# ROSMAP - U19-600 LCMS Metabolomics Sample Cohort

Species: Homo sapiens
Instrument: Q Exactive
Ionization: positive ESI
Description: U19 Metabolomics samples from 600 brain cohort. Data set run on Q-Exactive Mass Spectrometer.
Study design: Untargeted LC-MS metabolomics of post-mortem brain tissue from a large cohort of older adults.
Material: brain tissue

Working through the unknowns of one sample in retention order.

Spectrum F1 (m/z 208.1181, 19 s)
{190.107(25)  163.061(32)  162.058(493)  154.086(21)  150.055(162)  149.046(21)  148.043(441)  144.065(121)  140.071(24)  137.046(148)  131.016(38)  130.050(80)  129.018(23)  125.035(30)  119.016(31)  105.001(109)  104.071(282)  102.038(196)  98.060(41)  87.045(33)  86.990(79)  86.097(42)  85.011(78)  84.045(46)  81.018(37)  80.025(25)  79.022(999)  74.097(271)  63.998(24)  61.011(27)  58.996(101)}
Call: Tentative composition C8H18NO5+. Another ion of the same compound would help confirm this. Much of the strong signal is not assigned to this ion.

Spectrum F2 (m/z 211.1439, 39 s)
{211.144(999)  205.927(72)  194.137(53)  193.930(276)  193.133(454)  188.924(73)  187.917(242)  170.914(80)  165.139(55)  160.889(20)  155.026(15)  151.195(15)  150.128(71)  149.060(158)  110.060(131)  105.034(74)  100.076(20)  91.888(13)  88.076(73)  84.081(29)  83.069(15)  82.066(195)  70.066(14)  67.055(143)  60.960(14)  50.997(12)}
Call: Mass differences fit H2O to 193.133, CH2O2 to 165.139. C11H19N2O2+; most likely C11H18N2O2 as [M+H]+. No structure assigned.

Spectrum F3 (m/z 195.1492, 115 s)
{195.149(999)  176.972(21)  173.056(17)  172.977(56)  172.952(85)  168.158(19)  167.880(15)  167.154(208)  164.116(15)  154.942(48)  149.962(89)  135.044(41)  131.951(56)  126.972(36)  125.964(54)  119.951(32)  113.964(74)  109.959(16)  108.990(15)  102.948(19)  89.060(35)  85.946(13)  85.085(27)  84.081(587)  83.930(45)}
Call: Mass differences fit CO to 167.154. Tentative composition C11H19N2O+.

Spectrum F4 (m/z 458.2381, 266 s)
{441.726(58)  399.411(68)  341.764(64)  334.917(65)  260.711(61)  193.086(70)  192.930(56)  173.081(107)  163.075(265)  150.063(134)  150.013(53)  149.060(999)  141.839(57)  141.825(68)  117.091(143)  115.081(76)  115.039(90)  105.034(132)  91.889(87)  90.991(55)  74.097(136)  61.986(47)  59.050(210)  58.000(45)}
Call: C22H36NO9+; most likely C22H32O9 as [M+NH4]+. No structure assigned.

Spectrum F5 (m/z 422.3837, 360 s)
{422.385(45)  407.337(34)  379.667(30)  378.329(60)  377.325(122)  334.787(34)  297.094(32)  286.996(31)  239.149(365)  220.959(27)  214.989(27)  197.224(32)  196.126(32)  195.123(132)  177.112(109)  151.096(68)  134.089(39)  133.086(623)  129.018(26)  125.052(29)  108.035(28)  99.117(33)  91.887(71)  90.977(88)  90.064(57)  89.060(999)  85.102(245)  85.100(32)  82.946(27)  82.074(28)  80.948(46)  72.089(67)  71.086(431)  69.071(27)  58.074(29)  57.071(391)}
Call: Tentatively 2-[2-[2-(2-pentadecoxyethoxy)ethoxy]ethoxy]ethanol, CCCCCCCCCCCCCCCOCCOCCOCCOCCO or a related isomer (C23H48O5, [M+NH4]+). Likely class: Organooxygen compounds.
Candidates for C23H48O5 [M+NH4]+, with the chance of each: 0.56 2-[2-[2-(2-pentadecoxyethoxy)ethoxy]ethoxy]ethanol, CCCCCCCCCCCCCCCOCCOCCOCCOCCO; 0.44 other
